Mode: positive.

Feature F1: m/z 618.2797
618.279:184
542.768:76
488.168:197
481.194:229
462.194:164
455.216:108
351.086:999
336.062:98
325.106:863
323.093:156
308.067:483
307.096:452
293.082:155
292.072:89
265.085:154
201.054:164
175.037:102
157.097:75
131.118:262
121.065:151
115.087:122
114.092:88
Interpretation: Low-mass fragments fit 121.065 C8H9O+, 115.087 C5H11N2O+, 114.092 C6H12NO+. Observed at 2.3 min.

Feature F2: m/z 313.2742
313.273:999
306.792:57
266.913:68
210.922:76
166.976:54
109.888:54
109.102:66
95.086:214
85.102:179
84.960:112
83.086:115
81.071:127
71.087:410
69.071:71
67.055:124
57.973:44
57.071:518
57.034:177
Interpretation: Low-mass fragments fit 109.102 C8H13+, 95.086 C7H11+, 85.102 C6H13+, 83.086 C6H11+, 81.071 C6H9+, 67.055 C5H7+. Observed at 5.2 min.

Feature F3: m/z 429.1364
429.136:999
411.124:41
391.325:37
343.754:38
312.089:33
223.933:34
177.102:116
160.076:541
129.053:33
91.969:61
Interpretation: Ion formula C17H26NaO11+; adduct and structure open. This ion alone may not settle the call. Observed at 0.4 min.

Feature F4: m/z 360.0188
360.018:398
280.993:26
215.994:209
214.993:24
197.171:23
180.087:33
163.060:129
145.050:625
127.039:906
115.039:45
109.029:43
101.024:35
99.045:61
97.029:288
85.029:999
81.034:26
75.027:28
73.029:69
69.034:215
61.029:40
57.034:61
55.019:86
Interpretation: Low-mass fragments fit 127.039 C6H7O3+, 99.045 C5H7O2+, 97.029 C5H5O2+, 85.029 C4H5O2+, 73.029 C3H5O2+, 69.034 C4H5O+, 57.034 C3H5O+. Formula candidates: C12H10NO12+, score 0.38. Observed at 0.7 min.

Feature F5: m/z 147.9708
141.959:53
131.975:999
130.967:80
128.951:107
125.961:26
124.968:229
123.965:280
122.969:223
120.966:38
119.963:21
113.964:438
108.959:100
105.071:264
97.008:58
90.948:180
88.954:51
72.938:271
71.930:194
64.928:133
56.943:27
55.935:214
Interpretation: Likely inorganic or metal-containing ion. Observed at 8.5 min.

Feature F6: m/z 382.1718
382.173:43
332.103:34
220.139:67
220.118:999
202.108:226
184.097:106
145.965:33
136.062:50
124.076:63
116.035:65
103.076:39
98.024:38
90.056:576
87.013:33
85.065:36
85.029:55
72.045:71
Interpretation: Tentatively CC(C)(COC1OC(CO)C(O)C(O)C1O)C(O)C(=O)NCCC(=O)O or a related isomer (C15H27NO10, [M+H]+). Likely class: Fatty Acyls. Observed at 0.6 min.
Ranked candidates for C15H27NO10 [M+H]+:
- CC(C)(COC1OC(CO)C(O)C(O)C1O)C(O)C(=O)NCCC(=O)O 0.23
- other 0.77
Peaks:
- 382.173 C15H28NO10+ precursor
- 220.118 C9H18NO5+
- 202.108 C9H16NO4+
- 184.097 C9H14NO3+
- 124.076 C7H10NO+
- 116.035 C4H6NO3+
- 90.056 C3H8NO2+
- 85.029 C4H5O2+
- 72.045 C3H6NO+

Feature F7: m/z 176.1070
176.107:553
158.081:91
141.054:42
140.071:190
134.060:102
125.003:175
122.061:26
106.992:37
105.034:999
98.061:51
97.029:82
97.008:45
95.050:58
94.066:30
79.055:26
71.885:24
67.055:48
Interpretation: Best ion formula, uncertain: C11H14NO+. Observed at 0.7 min.
Peaks:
- 176.107 C11H14NO+ precursor
- 134.060 C8H8NO+ (C3H6 lost)
- 105.034 C7H5O+ (C4H9N lost)
- 98.061 C5H8NO+ (C6H6 lost)
- 95.050 C6H7O+ (C5H7N lost)
- 67.055 C5H7+

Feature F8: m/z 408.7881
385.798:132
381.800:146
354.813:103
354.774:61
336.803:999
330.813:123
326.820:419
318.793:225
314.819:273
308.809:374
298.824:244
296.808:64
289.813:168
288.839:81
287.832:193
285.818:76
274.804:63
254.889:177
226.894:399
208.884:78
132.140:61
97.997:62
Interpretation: Likely inorganic or metal-containing ion. Observed at 8.5 min.

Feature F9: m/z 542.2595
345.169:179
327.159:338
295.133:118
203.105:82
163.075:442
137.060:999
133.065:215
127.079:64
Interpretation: Tentatively Secoisolariciresinol monoglucoside, COc1cc(CC(CO)C(COC2OC(CO)C(O)C(O)C2O)Cc2ccc(O)c(OC)c2)ccc1O or a related isomer (C26H36O11, [M+NH4]+). Likely class: Lignan glycosides. Observed at 1.5 min.
Ranked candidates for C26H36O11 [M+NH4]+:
- Secoisolariciresinol monoglucoside, COc1cc(CC(CO)C(COC2OC(CO)C(O)C(O)C2O)Cc2ccc(O)c(OC)c2)ccc1O 0.52
- COc1cc(CC(CO)C(CO)Cc2ccc(OC3OC(CO)C(O)C(O)C3O)c(OC)c2)ccc1O 0.10
- other 0.38
Peaks:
- 345.169 C20H25O5+
- 295.133 C19H19O3+
- 163.075 C10H11O2+
- 137.060 C8H9O2+
- 133.065 C9H9O+

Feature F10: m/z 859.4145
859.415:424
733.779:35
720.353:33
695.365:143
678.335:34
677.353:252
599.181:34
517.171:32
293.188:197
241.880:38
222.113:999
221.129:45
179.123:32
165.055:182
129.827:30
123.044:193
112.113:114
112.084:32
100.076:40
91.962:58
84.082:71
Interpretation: Likely O=C(CCc1ccc(O)c(O)c1)NCCCN(CCCCN(CCCNC(=O)CCc1ccc(O)c(O)c1)C(=O)CCc1ccc(O)c(O)c1)C(=O)CCc1ccc(O)c(O)c1 (C46H58N4O12, [M+H]+). Observed at 1.9 min.
Ranked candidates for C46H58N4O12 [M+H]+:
- O=C(CCc1ccc(O)c(O)c1)NCCCN(CCCCN(CCCNC(=O)CCc1ccc(O)c(O)c1)C(=O)CCc1ccc(O)c(O)c1)C(=O)CCc1ccc(O)c(O)c1 0.76
- other 0.24
Peaks:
- 859.415 C46H59N4O12+ precursor
- 695.365 C37H51N4O9+
- 293.188 C16H25N2O3+
- 222.113 C12H16NO3+ (*CCCNC(=O)CCc1ccc(O)c(O)c1)
- 221.129 C12H17N2O2+
- 165.055 C9H9O3+ (*C(=O)CCc1ccc(O)c(O)c1)
- 123.044 C7H7O2+ (*Cc1ccc(O)c(O)c1)
- 112.113 C7H14N+
- 100.076 C5H10NO+
- 84.082 C5H10N+

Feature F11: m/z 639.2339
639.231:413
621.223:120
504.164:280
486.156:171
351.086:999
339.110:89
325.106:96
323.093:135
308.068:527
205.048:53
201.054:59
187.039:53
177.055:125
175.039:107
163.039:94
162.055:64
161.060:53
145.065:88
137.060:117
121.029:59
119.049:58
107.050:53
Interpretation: Ion C36H35N2O9+, likely [M+H]+ of C36H34N2O9; structure open. Observed at 2.1 min.
Ranked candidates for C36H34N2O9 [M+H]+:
- COc1cc(C2Oc3c(OC)cc(C=CC(=O)NC=Cc4ccc(O)cc4)cc3C2C(=O)NCC(O)c2ccc(O)cc2)ccc1O (in silico) 0.07
- COc1cc(C=C(Oc2ccc(C=CC(=O)NC=Cc3ccc(O)cc3)cc2OC)C(=O)NCC(O)c2ccc(O)cc2)ccc1O (in silico) 0.05
- other 0.88
Peaks:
- 639.231 C36H35N2O9+ precursor
- 621.223 C36H33N2O8+ (H2O lost)
- 504.164 C28H26NO8+
- 486.156 C28H24NO7+
- 351.086 C20H15O6+
- 323.093 C19H15O5+
- 308.068 C18H12O5+•
- 201.054 C12H9O3+
- 187.039 C11H7O3+
- 177.055 C10H9O3+
- 175.039 C10H7O3+
- 163.039 C9H7O3+
- 162.055 C9H8NO2+
- 161.060 C10H9O2+
- 145.065 C10H9O+
- 137.060 C8H9O2+
- 121.029 C7H5O2+
- 119.049 C8H7O+
- 107.050 C7H7O+

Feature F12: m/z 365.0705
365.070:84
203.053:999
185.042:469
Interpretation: Formula candidates: C18H13N4O3S+, score 0.34. Observed at 0.5 min.

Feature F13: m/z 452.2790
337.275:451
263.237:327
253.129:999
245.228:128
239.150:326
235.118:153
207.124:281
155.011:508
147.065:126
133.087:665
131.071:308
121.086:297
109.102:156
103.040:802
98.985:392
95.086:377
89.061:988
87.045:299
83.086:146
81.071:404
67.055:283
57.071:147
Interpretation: Low-mass fragments fit 133.087 C6H13O3+, 131.071 C6H11O3+, 121.086 C5H13O3+, 109.102 C8H13+, 103.040 C4H7O3+, 95.086 C7H11+, 89.061 C4H9O2+, 87.045 C4H7O2+, 83.086 C6H11+. Possible markers: 133.087 (polyethylene glycol unit), 89.061 (polyethylene glycol unit). Formula candidates: C21H43NO7P+, score 0.18. Observed at 5.5 min.

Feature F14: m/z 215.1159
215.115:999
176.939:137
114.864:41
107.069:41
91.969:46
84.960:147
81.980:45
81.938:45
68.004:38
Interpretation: Ion formula C11H16N2NaO+; adduct and structure open. This ion alone may not settle the call. Observed at 0.7 min.

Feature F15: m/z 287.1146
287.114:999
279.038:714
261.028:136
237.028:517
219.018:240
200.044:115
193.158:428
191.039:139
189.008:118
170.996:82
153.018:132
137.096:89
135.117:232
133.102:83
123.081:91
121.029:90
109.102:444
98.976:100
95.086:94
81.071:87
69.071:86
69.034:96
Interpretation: Low-mass fragments fit 135.117 C10H15+, 133.102 C10H13+, 123.081 C8H11O+, 109.102 C8H13+, 95.086 C7H11+, 81.071 C6H9+, 69.071 C5H9+, 69.034 C4H5O+. Observed at 1.5 min.

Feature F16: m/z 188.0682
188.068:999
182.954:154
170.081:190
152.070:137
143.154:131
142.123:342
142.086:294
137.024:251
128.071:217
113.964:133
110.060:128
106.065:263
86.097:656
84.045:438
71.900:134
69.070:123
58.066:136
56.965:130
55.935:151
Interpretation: Low-mass fragments fit 110.060 C6H8NO+, 106.065 C7H8N+, 84.045 C4H6NO+, 69.070 C5H9+, 58.066 C3H8N+. Possible markers: 84.045 (glutamate or glutamine fragment). Observed at 0.6 min.

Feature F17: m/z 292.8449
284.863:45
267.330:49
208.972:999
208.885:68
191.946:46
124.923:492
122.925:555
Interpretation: Likely inorganic or metal-containing ion. Observed at 0.2 min.

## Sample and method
Species: Solanum tuberosum
Instrument: Orbitrap
Sample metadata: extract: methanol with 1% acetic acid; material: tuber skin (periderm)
